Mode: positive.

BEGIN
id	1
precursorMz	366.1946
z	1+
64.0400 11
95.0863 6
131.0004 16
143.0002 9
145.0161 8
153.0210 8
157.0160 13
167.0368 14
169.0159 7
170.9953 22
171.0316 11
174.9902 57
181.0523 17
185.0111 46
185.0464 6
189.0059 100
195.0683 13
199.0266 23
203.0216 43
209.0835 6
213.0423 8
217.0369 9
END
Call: Reads as metal adduct ion. Elutes at 452 s.

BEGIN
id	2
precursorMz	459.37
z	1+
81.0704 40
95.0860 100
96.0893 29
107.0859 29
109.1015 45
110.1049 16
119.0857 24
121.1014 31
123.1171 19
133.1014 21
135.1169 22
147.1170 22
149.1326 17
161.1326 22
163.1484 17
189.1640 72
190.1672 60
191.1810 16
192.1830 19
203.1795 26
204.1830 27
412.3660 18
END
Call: Low-mass fragments fit 163.1484 C12H19+, 161.1326 C12H17+, 149.1326 C11H17+, 147.1170 C11H15+, 123.1171 C9H15+, 119.0857 C9H11+, 109.1015 C8H13+, 107.0859 C8H11+, 95.0860 C7H11+, 81.0704 C6H9+. No formula scored well. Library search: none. Elutes at 455 s.

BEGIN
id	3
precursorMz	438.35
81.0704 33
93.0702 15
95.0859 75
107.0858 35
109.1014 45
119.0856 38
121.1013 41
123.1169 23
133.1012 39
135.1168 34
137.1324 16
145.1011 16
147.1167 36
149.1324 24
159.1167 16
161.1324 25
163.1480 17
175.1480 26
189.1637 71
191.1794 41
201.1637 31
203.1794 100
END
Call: Low-mass fragments fit 163.1480 C12H19+, 161.1324 C12H17+, 159.1167 C12H15+, 149.1324 C11H17+, 147.1167 C11H15+, 145.1011 C11H13+, 137.1324 C10H17+, 123.1169 C9H15+, 119.0856 C9H11+, 109.1014 C8H13+, 107.0858 C8H11+, 95.0859 C7H11+, 93.0702 C7H9+, 81.0704 C6H9+. No formula scored well. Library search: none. Elutes at 456 s.

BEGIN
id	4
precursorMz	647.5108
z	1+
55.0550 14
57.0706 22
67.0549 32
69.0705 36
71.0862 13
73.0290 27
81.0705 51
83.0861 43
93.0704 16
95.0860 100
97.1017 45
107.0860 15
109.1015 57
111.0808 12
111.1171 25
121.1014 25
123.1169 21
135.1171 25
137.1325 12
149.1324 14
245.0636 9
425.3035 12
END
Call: Low-mass fragments fit 149.1324 C11H17+, 137.1325 C10H17+, 123.1169 C9H15+, 111.1171 C8H15+, 111.0808 C7H11O+, 109.1015 C8H13+, 107.0860 C8H11+, 97.1017 C7H13+, 95.0860 C7H11+, 93.0704 C7H9+, 83.0861 C6H11+, 81.0705 C6H9+, 73.0290 C3H5O2+. No formula scored well. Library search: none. Elutes at 458 s.

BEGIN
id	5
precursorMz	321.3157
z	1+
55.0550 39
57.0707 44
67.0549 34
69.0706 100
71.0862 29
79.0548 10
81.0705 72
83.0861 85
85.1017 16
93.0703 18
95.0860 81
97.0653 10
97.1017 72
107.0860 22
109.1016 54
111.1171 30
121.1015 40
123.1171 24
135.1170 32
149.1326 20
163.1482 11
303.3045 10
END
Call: Low-mass fragments fit 163.1482 C12H19+, 149.1326 C11H17+, 123.1171 C9H15+, 111.1171 C8H15+, 109.1016 C8H13+, 107.0860 C8H11+, 97.1017 C7H13+, 97.0653 C6H9O+, 95.0860 C7H11+, 93.0703 C7H9+, 85.1017 C6H13+, 83.0861 C6H11+, 81.0705 C6H9+, 79.0548 C6H7+. No formula scored well. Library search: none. Elutes at 459 s.

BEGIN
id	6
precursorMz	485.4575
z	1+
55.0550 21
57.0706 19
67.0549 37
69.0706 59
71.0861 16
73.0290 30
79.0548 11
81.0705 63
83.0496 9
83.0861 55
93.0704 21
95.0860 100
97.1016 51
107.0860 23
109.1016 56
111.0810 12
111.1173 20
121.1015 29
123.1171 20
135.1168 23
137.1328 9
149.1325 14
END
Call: Low-mass fragments fit 149.1325 C11H17+, 137.1328 C10H17+, 123.1171 C9H15+, 111.1173 C8H15+, 111.0810 C7H11O+, 109.1016 C8H13+, 107.0860 C8H11+, 97.1016 C7H13+, 95.0860 C7H11+, 93.0704 C7H9+, 83.0861 C6H11+, 83.0496 C5H7O+, 81.0705 C6H9+, 79.0548 C6H7+, 73.0290 C3H5O2+, 71.0861 C5H11+. No formula scored well. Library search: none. Elutes at 459 s.

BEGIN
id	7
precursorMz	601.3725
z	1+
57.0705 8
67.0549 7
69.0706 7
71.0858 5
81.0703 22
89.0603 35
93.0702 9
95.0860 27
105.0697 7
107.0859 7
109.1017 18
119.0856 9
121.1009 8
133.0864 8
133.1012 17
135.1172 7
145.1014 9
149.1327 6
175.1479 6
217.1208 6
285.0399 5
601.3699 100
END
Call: Low-mass fragments fit 149.1327 C11H17+, 145.1014 C11H13+, 119.0856 C9H11+, 109.1017 C8H13+, 107.0859 C8H11+, 105.0697 C8H9+, 95.0860 C7H11+, 93.0702 C7H9+, 89.0603 C4H9O2+, 81.0703 C6H9+, 71.0858 C5H11+. Commonly read as 89.0603 (polyethylene glycol unit), though other structures fit. No formula scored well. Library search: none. Elutes at 460 s.

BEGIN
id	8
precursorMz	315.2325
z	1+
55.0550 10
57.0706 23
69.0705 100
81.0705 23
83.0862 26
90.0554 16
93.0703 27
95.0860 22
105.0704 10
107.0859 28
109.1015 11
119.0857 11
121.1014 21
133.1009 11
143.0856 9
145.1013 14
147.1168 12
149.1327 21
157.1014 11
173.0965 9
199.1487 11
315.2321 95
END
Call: Low-mass fragments fit 157.1014 C12H13+, 149.1327 C11H17+, 147.1168 C11H15+, 145.1013 C11H13+, 143.0856 C11H11+, 119.0857 C9H11+, 109.1015 C8H13+, 107.0859 C8H11+, 105.0704 C8H9+, 95.0860 C7H11+, 93.0703 C7H9+, 90.0554 C3H8NO2+, 83.0862 C6H11+, 81.0705 C6H9+. No formula scored well. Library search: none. Elutes at 462 s.

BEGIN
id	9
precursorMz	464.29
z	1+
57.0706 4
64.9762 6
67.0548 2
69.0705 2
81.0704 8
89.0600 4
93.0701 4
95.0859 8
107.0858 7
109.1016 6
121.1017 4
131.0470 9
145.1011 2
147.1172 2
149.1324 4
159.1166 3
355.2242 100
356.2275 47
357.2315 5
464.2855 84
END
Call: Low-mass fragments fit 109.1016 C8H13+, 107.0858 C8H11+, 95.0859 C7H11+, 81.0704 C6H9+. No formula scored well. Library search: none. Elutes at 462 s.

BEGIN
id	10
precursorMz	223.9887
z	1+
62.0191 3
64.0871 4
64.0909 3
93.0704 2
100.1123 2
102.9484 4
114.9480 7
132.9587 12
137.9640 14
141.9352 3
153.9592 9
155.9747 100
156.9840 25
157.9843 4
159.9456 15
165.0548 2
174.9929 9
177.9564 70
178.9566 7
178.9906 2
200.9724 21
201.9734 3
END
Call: Reads as inorganic or metal-containing ion. Elutes at 462 s.

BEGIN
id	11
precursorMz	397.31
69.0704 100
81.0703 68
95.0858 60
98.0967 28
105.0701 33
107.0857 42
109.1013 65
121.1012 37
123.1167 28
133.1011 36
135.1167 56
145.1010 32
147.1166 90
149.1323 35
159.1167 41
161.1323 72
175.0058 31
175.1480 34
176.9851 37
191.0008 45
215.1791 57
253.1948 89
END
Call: Low-mass fragments fit 161.1323 C12H17+, 159.1167 C12H15+, 149.1323 C11H17+, 147.1166 C11H15+, 145.1010 C11H13+, 123.1167 C9H15+, 109.1013 C8H13+, 107.0857 C8H11+, 105.0701 C8H9+, 98.0967 C6H12N+, 95.0858 C7H11+, 81.0703 C6H9+, 69.0704 C5H9+. No formula scored well. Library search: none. Elutes at 464 s.

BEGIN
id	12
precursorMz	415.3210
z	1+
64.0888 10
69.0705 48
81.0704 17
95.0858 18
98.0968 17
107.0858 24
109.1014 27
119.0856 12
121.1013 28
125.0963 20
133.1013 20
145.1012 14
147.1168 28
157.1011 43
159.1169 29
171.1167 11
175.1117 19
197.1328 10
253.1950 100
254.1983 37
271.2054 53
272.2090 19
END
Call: Low-mass fragments fit 171.1167 C13H15+, 159.1169 C12H15+, 157.1011 C12H13+, 147.1168 C11H15+, 145.1012 C11H13+, 125.0963 C8H13O+, 119.0856 C9H11+, 109.1014 C8H13+, 107.0858 C8H11+, 98.0968 C6H12N+, 95.0858 C7H11+, 81.0704 C6H9+, 69.0705 C5H9+. No formula scored well. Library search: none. Elutes at 464 s.

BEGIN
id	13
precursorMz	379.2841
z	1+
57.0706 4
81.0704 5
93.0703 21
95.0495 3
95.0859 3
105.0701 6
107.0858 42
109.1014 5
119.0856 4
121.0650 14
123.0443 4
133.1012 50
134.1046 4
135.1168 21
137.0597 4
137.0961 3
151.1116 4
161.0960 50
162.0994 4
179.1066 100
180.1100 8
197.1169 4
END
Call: Low-mass fragments fit 121.0650 C8H9O+, 107.0858 C8H11+, 105.0701 C8H9+, 93.0703 C7H9+. No formula scored well. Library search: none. Elutes at 464 s.

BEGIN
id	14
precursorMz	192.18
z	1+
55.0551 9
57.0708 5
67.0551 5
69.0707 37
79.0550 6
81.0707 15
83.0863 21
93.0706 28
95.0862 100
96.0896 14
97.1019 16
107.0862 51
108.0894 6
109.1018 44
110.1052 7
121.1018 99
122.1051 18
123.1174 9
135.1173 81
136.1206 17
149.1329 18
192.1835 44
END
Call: No formula scored well. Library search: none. Elutes at 466 s.

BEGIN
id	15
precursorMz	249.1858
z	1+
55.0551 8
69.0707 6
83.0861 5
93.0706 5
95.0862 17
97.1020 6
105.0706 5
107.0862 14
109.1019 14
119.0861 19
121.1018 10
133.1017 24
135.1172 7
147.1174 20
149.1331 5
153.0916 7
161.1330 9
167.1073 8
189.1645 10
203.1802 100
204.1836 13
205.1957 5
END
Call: Low-mass fragments fit 167.1073 C10H15O2+, 161.1330 C12H17+, 153.0916 C9H13O2+, 147.1174 C11H15+, 119.0861 C9H11+, 109.1019 C8H13+. No formula scored well. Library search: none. Elutes at 466 s.

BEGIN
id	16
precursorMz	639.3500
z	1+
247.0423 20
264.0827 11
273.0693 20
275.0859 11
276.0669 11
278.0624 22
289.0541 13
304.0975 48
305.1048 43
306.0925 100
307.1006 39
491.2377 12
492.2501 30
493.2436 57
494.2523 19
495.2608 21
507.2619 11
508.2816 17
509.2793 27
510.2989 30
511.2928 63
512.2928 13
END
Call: No formula scored well. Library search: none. Elutes at 466 s.

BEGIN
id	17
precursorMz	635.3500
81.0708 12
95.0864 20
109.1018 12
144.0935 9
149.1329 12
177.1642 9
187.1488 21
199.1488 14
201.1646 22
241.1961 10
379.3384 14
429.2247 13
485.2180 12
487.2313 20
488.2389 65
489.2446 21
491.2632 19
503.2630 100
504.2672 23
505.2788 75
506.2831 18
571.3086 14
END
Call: Low-mass fragments fit 149.1329 C11H17+, 109.1018 C8H13+. No formula scored well. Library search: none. Elutes at 467 s.

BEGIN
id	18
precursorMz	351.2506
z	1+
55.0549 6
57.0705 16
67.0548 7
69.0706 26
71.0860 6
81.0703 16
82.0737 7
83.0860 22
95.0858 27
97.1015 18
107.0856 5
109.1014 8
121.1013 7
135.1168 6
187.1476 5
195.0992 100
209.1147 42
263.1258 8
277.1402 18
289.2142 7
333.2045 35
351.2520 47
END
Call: Low-mass fragments fit 109.1014 C8H13+, 107.0856 C8H11+, 97.1015 C7H13+, 95.0858 C7H11+, 83.0860 C6H11+, 81.0703 C6H9+, 71.0860 C5H11+, 67.0548 C5H7+. No formula scored well. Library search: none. Elutes at 469 s.

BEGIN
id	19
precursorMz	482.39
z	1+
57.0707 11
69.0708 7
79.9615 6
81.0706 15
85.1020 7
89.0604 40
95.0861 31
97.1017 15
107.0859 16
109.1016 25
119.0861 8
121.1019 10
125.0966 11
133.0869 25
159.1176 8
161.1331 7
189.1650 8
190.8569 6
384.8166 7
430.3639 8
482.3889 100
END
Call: Low-mass fragments fit 161.1331 C12H17+, 125.0966 C8H13O+, 119.0861 C9H11+, 109.1016 C8H13+, 107.0859 C8H11+, 97.1017 C7H13+, 95.0861 C7H11+. No formula scored well. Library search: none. Elutes at 470 s.

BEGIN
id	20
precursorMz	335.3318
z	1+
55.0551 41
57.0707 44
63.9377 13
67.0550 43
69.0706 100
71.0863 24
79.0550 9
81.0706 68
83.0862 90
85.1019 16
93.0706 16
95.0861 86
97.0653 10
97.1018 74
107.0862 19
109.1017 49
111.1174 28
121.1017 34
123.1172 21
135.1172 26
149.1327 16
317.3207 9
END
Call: Low-mass fragments fit 149.1327 C11H17+, 123.1172 C9H15+, 111.1174 C8H15+, 109.1017 C8H13+, 107.0862 C8H11+, 97.1018 C7H13+, 97.0653 C6H9O+, 95.0861 C7H11+. No formula scored well. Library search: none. Elutes at 471 s.

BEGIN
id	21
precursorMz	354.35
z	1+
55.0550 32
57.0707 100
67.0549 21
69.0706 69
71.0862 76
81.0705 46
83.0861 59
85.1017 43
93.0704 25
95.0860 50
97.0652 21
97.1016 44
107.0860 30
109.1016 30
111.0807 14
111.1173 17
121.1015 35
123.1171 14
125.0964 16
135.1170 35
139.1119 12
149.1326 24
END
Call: Low-mass fragments fit 149.1326 C11H17+, 139.1119 C9H15O+, 125.0964 C8H13O+, 123.1171 C9H15+, 111.1173 C8H15+, 111.0807 C7H11O+, 109.1016 C8H13+, 107.0860 C8H11+, 97.1016 C7H13+, 97.0652 C6H9O+, 95.0860 C7H11+, 93.0704 C7H9+, 85.1017 C6H13+, 83.0861 C6H11+, 81.0705 C6H9+. No formula scored well. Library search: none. Elutes at 471 s.

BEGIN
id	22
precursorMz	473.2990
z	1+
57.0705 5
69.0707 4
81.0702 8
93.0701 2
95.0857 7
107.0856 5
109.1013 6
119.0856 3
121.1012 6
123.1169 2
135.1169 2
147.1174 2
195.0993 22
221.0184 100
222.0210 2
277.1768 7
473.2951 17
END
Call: Low-mass fragments fit 109.1013 C8H13+, 95.0857 C7H11+, 81.0702 C6H9+. No formula scored well. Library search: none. Elutes at 475 s.

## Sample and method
Source: Euphorbiaceae
Mass spectrometer: Q-Exactive Plus
Preparation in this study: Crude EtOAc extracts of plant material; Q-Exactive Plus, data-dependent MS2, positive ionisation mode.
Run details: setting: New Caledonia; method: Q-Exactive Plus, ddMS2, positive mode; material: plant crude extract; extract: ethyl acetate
Title: New Caledonian Euphorbiaceae part1
MassIVE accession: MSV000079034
